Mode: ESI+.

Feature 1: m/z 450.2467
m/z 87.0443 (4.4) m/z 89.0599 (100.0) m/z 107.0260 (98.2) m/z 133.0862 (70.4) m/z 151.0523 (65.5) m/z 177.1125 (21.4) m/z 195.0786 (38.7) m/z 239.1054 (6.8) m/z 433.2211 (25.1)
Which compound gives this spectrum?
Likely OCCOCCOCCOCCOCCOCCOCCOCCOCCCl (C18H37ClO9, [M+NH4]+). It comes off at 5.2 min.
Chance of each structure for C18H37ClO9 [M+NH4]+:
- OCCOCCOCCOCCOCCOCCOCCOCCOCCCl: 77%
- other: 23%
Peak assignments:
- 87.0443: C4H7O2+
- 89.0599: C4H9O2+
- 107.0260: C4H8ClO+
- 151.0523: C6H12ClO2+
- 177.1125: C8H17O4+
- 195.0786: C8H16ClO3+
- 239.1054: C10H20ClO4+
- 433.2211: C18H38ClO9+ (NH3 lost)

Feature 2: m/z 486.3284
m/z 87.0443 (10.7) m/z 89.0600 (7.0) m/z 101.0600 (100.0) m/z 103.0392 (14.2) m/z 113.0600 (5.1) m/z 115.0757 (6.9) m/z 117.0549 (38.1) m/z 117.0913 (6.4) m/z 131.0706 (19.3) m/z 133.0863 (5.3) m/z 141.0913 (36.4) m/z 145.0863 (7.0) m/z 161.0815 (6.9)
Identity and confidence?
C22H48NO10+; most likely C22H44O10 as [M+NH4]+. No structure assigned. It comes off at 6.7 min.
Peak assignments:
- 87.0443: C4H7O2+
- 89.0600: C4H9O2+
- 101.0600: C5H9O2+
- 103.0392: C4H7O3+
- 113.0600: C6H9O2+
- 115.0757: C6H11O2+
- 117.0549: C5H9O3+
- 117.0913: C6H13O2+
- 131.0706: C6H11O3+
- 141.0913: C8H13O2+
- 145.0863: C7H13O3+
- 161.0815: C7H13O4+

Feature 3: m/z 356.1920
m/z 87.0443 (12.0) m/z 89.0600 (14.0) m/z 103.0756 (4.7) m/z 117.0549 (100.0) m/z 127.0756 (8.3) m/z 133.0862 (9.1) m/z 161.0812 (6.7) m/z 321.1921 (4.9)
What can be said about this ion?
Best ion formula, uncertain: C14H30NO9+. It comes off at 4.4 min.
Chance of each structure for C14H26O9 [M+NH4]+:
- O=C(O)CCOCCOCCOCCOCCOCCC(=O)O: 16%
- other: 84%
Peak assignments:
- 87.0443: C4H7O2+
- 89.0600: C4H9O2+
- 103.0756: C5H11O2+
- 117.0549: C5H9O3+
- 127.0756: C7H11O2+
- 161.0812: C7H13O4+ (C7H17NO5 lost)

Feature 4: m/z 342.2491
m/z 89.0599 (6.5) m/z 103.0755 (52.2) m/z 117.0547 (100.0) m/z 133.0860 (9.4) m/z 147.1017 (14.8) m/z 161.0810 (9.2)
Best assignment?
Best ion formula, uncertain: C15H36NO7+. Another ion of the same compound would help confirm this. It comes off at 4.6 min.
Peak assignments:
- 89.0599: C4H9O2+
- 103.0755: C5H11O2+
- 117.0547: C5H9O3+
- 147.1017: C7H15O3+ (C8H21NO4 lost)
- 161.0810: C7H13O4+ (C8H23NO3 lost)

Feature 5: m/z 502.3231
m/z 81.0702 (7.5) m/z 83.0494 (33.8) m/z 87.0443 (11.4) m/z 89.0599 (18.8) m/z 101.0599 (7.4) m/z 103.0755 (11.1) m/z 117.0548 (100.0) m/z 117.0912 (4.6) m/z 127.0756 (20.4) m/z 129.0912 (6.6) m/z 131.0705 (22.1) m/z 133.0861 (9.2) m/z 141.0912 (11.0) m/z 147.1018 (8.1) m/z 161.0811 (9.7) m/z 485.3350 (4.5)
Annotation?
C22H48NO11+; most likely C22H44O11 as [M+NH4]+. No structure assigned. This scan alone may not settle the call. It comes off at 5.9 min.
Chance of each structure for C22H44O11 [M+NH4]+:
- COC(=O)COCCOCCOCCOCCOCCOCCOCCOCCOC(C)C: 21%
- CCOCCOCCOCCOCCOCCOCCOCCOCCOCCC(=O)OC: 16%
- CCOC(=O)CCOCCOCCOCCOCCOCCOCCOCCOCCOC: 8%
- other: 55%
Peak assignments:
- 81.0702: C6H9+
- 83.0494: C5H7O+
- 87.0443: C4H7O2+
- 89.0599: C4H9O2+
- 101.0599: C5H9O2+
- 103.0755: C5H11O2+
- 117.0548: C5H9O3+
- 117.0912: C6H13O2+
- 127.0756: C7H11O2+
- 129.0912: C7H13O2+
- 131.0705: C6H11O3+
- 141.0912: C8H13O2+
- 147.1018: C7H15O3+
- 161.0811: C7H13O4+

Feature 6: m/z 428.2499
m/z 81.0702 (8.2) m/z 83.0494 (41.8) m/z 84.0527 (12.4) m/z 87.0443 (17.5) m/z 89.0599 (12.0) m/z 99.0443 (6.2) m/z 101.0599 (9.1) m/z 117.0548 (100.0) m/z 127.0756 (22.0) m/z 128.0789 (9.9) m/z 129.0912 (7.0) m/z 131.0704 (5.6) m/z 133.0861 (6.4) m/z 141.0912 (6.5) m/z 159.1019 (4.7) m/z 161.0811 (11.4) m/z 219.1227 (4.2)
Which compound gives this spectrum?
C18H38NO10+; most likely C18H34O10 as [M+NH4]+. No structure assigned. This scan alone may not settle the call. It comes off at 5.5 min.
Chance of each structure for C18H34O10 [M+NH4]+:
- CCOC(=O)COCCOCCOCCOCCOCCOCC(=O)OCC: 17%
- COC(=O)CCOCCOCCOCCOCCOCCOCCC(=O)OC: 6%
- O=CCOCCOCCOCCOCCOCCOCCOCCOCC=O: 5%
- other: 72%
Peak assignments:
- 81.0702: C6H9+
- 83.0494: C5H7O+
- 87.0443: C4H7O2+
- 89.0599: C4H9O2+
- 99.0443: C5H7O2+
- 101.0599: C5H9O2+
- 117.0548: C5H9O3+
- 127.0756: C7H11O2+
- 129.0912: C7H13O2+
- 131.0704: C6H11O3+
- 141.0912: C8H13O2+
- 159.1019: C8H15O3+
- 161.0811: C7H13O4+
- 219.1227: C10H19O5+

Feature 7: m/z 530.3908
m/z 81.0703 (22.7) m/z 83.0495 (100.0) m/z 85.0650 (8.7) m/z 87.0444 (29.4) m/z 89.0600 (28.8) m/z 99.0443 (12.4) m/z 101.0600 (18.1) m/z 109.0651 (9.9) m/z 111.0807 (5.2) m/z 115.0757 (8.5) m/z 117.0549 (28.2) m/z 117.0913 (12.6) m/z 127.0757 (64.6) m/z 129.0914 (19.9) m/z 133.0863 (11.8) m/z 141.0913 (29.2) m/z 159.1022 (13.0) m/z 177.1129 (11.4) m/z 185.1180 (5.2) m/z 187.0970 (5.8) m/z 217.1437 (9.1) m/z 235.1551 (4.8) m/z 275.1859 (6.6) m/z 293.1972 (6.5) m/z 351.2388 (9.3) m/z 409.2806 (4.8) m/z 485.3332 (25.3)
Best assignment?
C25H56NO10+; most likely C25H52O10 as [M+NH4]+. No structure assigned. It comes off at 6.1 min.
Peak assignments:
- 81.0703: C6H9+
- 83.0495: C5H7O+
- 85.0650: C5H9O+
- 87.0444: C4H7O2+
- 89.0600: C4H9O2+
- 99.0443: C5H7O2+
- 101.0600: C5H9O2+
- 109.0651: C7H9O+
- 111.0807: C7H11O+
- 115.0757: C6H11O2+
- 117.0549: C5H9O3+
- 117.0913: C6H13O2+
- 127.0757: C7H11O2+
- 129.0914: C7H13O2+
- 141.0913: C8H13O2+
- 159.1022: C8H15O3+
- 177.1129: C8H17O4+
- 185.1180: C10H17O3+
- 187.0970: C9H15O4+
- 217.1437: C11H21O4+
- 235.1551: C11H23O5+
- 275.1859: C14H27O5+
- 485.3332: C23H49O10+ (C2H7N lost)

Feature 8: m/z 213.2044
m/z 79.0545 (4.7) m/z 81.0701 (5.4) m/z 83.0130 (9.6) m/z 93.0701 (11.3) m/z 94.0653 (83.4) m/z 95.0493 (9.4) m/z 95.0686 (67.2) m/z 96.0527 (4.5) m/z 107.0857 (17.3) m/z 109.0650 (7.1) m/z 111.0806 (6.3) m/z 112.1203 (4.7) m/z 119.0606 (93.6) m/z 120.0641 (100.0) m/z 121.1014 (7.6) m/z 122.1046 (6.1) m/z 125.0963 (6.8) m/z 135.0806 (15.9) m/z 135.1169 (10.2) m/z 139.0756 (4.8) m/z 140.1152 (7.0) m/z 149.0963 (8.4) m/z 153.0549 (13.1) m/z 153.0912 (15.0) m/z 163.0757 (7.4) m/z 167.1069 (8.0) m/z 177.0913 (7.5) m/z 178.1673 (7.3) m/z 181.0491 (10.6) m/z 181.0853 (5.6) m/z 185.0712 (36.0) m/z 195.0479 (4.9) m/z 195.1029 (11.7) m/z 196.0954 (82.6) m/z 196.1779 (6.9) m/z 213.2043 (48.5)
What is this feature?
Best ion formula, uncertain: C13H26NO+. The selected precursor is its M+1 isotope peak. It comes off at 4.3 min.

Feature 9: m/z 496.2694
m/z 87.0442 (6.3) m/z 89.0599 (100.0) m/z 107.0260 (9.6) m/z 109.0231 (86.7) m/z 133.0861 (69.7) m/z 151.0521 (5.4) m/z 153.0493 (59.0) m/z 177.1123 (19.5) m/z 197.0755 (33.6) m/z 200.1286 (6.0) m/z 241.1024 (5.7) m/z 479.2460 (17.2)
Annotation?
By mass alone: 89.0599 C4H9O2+, 87.0442 C4H7O2+. It comes off at 5.4 min.

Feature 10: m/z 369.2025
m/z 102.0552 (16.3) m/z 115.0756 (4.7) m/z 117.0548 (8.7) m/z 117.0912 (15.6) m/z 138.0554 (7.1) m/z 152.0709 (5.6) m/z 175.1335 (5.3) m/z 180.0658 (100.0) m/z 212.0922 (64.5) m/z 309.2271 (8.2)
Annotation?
Tentative formulas, best first: C18H29N2O6+ 0.55. If right, neutral C18H28N2O6, [M+H]+. If C18H29N2O6+: peaks explained: 212.0922 C10H14NO4+, 180.0658 C9H10NO3+, 175.1335 C9H19O3+, 152.0709 C8H10NO2+, 138.0554 C7H8NO2+, 117.0912 C6H13O2+, 117.0548 C5H9O3+, 115.0756 C6H11O2+, 102.0552 C4H8NO2+. It comes off at 5.7 min.

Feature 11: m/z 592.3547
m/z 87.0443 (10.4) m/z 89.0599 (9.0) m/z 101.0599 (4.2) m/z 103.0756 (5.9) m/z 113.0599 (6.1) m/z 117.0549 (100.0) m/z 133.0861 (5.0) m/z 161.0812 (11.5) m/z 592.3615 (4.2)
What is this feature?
Likely COC(=O)COCCOCCOCCOCCOCCOCCOCCOCCOCCOCCOCCO (C25H50O14, [M+NH4]+). It comes off at 5.9 min.
Chance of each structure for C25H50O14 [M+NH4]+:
- COC(=O)COCCOCCOCCOCCOCCOCCOCCOCCOCCOCCOCCO: 72%
- other: 28%
Peak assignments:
- 87.0443: C4H7O2+
- 89.0599: C4H9O2+
- 101.0599: C5H9O2+
- 103.0756: C5H11O2+
- 113.0599: C6H9O2+
- 117.0549: C5H9O3+
- 161.0812: C7H13O4+
- 592.3615: C25H54NO14+ precursor

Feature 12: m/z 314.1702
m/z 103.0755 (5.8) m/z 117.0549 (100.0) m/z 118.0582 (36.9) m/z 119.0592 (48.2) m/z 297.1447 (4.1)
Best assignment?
By mass alone: 117.0549 C5H9O3+, 103.0755 C5H11O2+. It comes off at 4.4 min.

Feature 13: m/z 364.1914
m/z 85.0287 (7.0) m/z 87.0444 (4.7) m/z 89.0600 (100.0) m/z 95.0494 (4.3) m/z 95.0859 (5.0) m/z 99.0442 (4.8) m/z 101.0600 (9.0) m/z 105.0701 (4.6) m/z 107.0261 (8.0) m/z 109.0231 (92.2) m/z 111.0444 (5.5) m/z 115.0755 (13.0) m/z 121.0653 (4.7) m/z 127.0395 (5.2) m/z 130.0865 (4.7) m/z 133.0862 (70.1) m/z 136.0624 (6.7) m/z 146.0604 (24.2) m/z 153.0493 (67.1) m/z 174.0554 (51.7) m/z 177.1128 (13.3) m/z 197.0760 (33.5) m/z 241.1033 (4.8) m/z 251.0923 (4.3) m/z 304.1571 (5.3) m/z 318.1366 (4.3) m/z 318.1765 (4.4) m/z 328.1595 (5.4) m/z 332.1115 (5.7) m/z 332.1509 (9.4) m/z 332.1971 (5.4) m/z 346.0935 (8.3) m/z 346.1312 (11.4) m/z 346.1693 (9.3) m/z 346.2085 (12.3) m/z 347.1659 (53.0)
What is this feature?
Best ion formula, uncertain: C14H33ClNO7+. The selected precursor is its M+2 isotope peak. It comes off at 4.8 min.

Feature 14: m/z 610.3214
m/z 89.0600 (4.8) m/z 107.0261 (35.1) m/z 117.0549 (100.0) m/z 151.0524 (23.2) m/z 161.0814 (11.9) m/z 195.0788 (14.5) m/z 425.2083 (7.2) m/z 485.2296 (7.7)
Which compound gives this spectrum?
By mass alone: 161.0814 C7H13O4+, 117.0549 C5H9O3+. It comes off at 6.6 min.

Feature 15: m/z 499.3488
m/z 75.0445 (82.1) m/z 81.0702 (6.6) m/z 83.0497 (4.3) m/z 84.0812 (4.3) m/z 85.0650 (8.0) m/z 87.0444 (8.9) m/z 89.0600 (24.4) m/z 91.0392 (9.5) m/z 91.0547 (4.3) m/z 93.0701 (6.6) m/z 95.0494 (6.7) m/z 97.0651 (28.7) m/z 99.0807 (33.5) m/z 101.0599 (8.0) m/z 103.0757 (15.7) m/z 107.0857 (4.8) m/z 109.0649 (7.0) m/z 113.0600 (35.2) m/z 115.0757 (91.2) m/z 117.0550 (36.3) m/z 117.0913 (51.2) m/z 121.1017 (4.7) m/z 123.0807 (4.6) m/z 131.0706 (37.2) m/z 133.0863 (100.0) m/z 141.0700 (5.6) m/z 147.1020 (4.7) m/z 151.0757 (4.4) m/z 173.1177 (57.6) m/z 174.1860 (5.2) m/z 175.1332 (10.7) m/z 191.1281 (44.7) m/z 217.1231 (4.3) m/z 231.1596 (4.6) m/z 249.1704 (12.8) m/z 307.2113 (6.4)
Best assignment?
C24H51O10+; most likely C24H50O10 as [M+H]+. No structure assigned. It comes off at 6.5 min.
Peak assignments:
- 75.0445: C3H7O2+
- 81.0702: C6H9+
- 83.0497: C5H7O+
- 85.0650: C5H9O+
- 87.0444: C4H7O2+
- 89.0600: C4H9O2+
- 91.0392: C3H7O3+
- 91.0547: C7H7+
- 93.0701: C7H9+
- 95.0494: C6H7O+
- 97.0651: C6H9O+
- 99.0807: C6H11O+
- 101.0599: C5H9O2+
- 103.0757: C5H11O2+
- 107.0857: C8H11+
- 109.0649: C7H9O+
- 113.0600: C6H9O2+
- 115.0757: C6H11O2+
- 117.0550: C5H9O3+
- 117.0913: C6H13O2+
- 121.1017: C9H13+
- 123.0807: C8H11O+
- 131.0706: C6H11O3+
- 141.0700: C11H9+
- 147.1020: C7H15O3+
- 151.0757: C9H11O2+
- 173.1177: C9H17O3+
- 175.1332: C9H19O3+
- 191.1281: C9H19O4+
- 217.1231: C14H17O2+
- 231.1596: C12H23O4+
- 249.1704: C12H25O5+
- 307.2113: C15H31O6+ (C9H20O4 lost)

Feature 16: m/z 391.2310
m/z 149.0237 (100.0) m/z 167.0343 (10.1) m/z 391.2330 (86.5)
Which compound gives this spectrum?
Ion formula C17H36NaO8+; adduct and structure open. Another ion of the same compound would help confirm this. It comes off at 4.8 min.

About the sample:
Source given for the study: environmental samples
Mass spectrometer: Q Exactive
Preparation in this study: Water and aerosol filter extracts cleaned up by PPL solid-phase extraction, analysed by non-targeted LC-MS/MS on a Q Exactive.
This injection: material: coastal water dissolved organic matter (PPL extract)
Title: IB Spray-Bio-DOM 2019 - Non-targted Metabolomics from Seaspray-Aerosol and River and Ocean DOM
